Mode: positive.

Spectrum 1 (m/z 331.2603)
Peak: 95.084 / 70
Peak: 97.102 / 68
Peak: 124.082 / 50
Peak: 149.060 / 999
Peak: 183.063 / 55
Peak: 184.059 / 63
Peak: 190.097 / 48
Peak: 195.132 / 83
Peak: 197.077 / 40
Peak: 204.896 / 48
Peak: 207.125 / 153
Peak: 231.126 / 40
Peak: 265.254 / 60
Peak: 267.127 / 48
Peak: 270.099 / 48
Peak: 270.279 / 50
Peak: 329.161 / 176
Tentative composition C22H35O2+. A better scan would help confirm this. RT 7.7 min.
Fragment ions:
- 95.084 C7H11+
- 97.102 C7H13+
- 149.060 C9H9O2+
- 265.254 C18H33O+

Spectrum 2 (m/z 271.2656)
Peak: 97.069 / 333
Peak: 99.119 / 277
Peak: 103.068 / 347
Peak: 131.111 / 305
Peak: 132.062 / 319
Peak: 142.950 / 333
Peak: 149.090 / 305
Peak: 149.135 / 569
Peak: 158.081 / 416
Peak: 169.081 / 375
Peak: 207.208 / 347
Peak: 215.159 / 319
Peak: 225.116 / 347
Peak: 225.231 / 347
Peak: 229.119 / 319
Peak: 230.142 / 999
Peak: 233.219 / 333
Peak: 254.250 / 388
Tentative composition C17H35O2+. A better scan would help confirm this. RT 7.7 min.

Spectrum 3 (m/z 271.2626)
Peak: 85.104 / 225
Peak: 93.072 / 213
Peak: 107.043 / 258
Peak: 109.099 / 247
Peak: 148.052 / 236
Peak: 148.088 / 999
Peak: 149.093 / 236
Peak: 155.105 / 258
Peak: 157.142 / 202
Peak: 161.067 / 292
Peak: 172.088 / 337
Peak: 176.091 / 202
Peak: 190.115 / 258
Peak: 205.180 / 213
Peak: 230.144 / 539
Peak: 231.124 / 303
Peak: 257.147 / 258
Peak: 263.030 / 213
Composition C17H35O2+; not identified further. A better scan would help confirm this. RT 7.8 min.

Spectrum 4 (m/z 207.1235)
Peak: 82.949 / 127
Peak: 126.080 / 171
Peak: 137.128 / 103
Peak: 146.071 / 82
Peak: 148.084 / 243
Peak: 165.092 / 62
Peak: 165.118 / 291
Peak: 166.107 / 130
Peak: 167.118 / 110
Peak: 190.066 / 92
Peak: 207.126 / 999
Composition C10H15N4O+; not identified further. A better scan would help confirm this. RT 7.8 min.

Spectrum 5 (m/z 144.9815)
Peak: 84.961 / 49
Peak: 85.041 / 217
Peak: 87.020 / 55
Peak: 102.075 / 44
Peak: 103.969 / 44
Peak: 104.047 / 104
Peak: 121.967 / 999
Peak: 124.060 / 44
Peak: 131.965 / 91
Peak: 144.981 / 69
Tentative composition C5H2N2NaS+. A better scan would help confirm this. Some main peaks are unassigned, so the spectrum may be mixed. RT 7.8 min.

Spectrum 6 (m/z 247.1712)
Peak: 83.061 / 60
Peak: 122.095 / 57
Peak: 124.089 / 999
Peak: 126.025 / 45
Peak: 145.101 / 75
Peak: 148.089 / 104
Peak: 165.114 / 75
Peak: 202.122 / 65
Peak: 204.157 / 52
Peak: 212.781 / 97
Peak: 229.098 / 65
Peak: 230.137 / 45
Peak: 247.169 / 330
Tentative composition C16H23O2+. RT 7.8 min.
Fragment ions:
- 145.101 C11H13+
- 247.169 precursor

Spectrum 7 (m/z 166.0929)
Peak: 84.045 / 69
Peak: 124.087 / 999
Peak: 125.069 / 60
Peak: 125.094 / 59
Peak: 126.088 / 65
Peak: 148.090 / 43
C10H13O2+; most likely C10H12O2 as [M+H]+. No structure assigned. What was isolated is the M+1 isotope of that ion. RT 7.9 min.

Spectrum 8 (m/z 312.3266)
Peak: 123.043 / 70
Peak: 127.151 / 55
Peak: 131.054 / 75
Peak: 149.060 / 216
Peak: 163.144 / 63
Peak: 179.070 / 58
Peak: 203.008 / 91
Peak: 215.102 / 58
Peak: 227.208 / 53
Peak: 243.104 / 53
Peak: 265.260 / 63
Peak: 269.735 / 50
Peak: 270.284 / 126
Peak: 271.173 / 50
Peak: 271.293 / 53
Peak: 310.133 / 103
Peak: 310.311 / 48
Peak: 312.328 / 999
Tentative composition C20H42NO+. A better scan would help confirm this. RT 7.9 min.

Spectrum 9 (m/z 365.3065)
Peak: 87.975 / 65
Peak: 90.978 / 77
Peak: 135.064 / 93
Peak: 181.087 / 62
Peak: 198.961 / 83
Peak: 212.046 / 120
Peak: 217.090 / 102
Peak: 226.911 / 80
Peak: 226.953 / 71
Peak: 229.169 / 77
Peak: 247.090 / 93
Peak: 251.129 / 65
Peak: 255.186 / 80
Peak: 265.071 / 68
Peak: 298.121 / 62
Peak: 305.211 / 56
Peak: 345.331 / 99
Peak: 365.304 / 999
Tentative composition C21H42NaO3+. This ion alone may not settle the call. RT 8.0 min.

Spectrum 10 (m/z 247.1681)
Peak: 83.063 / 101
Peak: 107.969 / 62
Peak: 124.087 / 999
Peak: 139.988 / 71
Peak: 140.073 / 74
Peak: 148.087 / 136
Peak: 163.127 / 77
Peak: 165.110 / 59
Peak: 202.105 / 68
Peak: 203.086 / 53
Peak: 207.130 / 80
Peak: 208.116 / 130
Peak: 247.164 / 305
Tentative composition C16H23O2+. A better scan would help confirm this. RT 8.0 min.

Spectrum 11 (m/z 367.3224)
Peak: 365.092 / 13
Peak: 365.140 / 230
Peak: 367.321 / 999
Tentative composition C21H44NaO3+. A better scan would help confirm this. RT 8.0 min.

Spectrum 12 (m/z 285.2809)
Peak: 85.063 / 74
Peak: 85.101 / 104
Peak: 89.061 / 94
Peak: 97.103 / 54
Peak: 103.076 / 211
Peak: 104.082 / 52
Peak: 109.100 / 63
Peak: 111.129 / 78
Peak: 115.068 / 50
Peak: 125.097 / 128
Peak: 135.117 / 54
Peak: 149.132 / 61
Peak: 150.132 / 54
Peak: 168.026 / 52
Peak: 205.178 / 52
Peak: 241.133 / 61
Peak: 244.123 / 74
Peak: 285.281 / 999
C18H37O2+; most likely C18H36O2 as [M+H]+. No structure assigned. RT 8.0 min.

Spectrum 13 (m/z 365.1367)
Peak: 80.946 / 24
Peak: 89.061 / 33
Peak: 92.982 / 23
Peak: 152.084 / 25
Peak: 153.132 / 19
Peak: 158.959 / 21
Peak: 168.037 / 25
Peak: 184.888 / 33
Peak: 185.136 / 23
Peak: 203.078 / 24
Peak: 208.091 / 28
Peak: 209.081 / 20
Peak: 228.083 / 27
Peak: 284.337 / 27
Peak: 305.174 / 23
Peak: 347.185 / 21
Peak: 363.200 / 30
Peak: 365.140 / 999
Tentative composition C20H22NaO5+. This ion alone may not settle the call. RT 8.0 min.

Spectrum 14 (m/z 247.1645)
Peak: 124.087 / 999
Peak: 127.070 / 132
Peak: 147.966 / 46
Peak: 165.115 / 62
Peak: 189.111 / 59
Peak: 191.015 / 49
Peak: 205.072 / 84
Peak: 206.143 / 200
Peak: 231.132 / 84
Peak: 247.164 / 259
Composition C12H19N6+; not identified further. A better scan would help confirm this. RT 8.1 min.
Fragment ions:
- 124.087 C6H10N3+
- 165.115 C8H13N4+
- 247.164 precursor

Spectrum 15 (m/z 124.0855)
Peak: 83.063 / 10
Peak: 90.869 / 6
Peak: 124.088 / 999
Composition C6H10N3+; not identified further. A better scan would help confirm this. RT 8.1 min.

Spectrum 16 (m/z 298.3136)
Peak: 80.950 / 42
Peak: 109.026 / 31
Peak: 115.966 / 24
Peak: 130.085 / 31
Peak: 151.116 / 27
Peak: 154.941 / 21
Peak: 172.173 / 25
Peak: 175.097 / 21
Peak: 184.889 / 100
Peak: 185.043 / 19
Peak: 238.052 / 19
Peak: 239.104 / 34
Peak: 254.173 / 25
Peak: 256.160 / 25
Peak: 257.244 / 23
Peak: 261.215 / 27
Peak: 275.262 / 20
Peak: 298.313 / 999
Tentative composition C19H40NO+. A better scan would help confirm this. RT 8.1 min.

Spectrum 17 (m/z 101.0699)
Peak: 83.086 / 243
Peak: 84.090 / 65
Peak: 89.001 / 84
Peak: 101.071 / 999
Tentative composition C4H9N2O+. RT 8.2 min.

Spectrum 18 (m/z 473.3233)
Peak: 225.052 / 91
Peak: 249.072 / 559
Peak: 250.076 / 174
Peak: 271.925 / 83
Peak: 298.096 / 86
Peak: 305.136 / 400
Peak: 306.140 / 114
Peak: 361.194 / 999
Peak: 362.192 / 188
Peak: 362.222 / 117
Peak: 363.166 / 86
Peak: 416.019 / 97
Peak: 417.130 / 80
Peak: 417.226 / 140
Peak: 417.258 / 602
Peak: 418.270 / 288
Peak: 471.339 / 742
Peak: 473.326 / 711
Tentative composition C29H45O5+. RT 8.2 min.

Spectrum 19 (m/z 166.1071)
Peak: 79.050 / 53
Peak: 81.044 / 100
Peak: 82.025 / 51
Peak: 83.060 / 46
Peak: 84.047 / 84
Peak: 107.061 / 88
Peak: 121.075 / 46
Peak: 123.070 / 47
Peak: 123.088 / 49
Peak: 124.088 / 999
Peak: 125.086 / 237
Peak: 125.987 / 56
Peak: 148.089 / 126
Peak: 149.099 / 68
Formula: undetermined. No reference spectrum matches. RT 8.2 min.

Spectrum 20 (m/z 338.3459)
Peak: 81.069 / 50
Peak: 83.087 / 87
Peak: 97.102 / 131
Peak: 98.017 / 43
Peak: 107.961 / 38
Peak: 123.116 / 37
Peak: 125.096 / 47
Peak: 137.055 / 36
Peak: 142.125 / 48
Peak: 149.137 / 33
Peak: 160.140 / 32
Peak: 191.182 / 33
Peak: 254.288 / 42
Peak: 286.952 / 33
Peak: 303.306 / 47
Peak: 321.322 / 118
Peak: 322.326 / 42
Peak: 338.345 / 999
Composition C22H44NO+; not identified further. A better scan would help confirm this. RT 8.2 min.

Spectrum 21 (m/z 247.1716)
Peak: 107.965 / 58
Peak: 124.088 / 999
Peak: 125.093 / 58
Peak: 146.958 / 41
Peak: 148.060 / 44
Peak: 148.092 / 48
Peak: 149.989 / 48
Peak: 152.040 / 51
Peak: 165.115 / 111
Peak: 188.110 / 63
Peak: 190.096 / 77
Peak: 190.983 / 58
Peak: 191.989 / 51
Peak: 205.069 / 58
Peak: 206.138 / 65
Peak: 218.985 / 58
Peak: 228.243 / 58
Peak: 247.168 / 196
Tentative composition C16H23O2+. A better scan would help confirm this. RT 8.3 min.

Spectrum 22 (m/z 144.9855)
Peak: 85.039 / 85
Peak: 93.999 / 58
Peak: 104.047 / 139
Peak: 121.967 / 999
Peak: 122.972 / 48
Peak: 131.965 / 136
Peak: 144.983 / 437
Likely inorganic or metal-containing ion. A better scan would help confirm this. RT 8.4 min.

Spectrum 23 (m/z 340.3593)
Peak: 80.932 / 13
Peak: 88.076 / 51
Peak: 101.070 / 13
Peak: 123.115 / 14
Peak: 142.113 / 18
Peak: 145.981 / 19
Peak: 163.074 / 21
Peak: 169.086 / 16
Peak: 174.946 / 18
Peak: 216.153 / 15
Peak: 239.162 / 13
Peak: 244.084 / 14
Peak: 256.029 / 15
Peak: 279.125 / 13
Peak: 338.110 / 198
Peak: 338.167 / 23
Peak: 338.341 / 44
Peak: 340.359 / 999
Tentative composition C22H46NO+. A better scan would help confirm this. RT 8.5 min.

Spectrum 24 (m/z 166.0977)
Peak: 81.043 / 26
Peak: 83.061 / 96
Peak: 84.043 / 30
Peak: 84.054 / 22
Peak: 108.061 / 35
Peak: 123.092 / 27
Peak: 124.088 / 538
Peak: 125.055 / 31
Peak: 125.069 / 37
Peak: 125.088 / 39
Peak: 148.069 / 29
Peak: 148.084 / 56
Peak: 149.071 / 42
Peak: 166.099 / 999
C8H12N3O+; most likely C8H11N3O as [M+H]+. No structure assigned. RT 8.5 min.
Structure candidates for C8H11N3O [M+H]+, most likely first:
- N-(2,4-diaminophenyl)acetamide, CC(=O)Nc1ccc(N)cc1N (0.06)
- CC(=O)Nc1ccc(C)c(N)n1 (in silico) (0.05)
- CC(=O)Nc1nc(N)ccc1C (in silico) (0.04)
- CC(=O)Nc1cc(C)cc(N)n1 (in silico) (0.04)
- none of these (0.81)
Fragment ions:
- 81.043 C4H5N2+
- 83.061 C4H7N2+
- 84.043 C4H6NO+
- 84.054 C3H6N3+
- 123.092 C7H11N2+
- 124.088 C6H10N3+
- 125.069 C6H9N2O+
- 149.071 C8H9N2O+
- 166.099 precursor

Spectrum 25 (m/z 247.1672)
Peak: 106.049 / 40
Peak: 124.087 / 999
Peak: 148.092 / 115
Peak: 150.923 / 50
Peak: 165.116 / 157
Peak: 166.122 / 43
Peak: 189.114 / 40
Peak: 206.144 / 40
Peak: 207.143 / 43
Tentative composition C12H19N6+. A better scan would help confirm this. RT 8.5 min.
Fragment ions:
- 124.087 C6H10N3+
- 189.114 C10H13N4+

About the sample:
Sample origin: Homo sapiens
MS platform: impact
Clinical group: healthy
Extract: ethanol-water (9:1)
Time: day 6
Material: feces
Method: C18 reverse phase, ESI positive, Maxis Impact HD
Study: Malawi Legume Study
MassIVE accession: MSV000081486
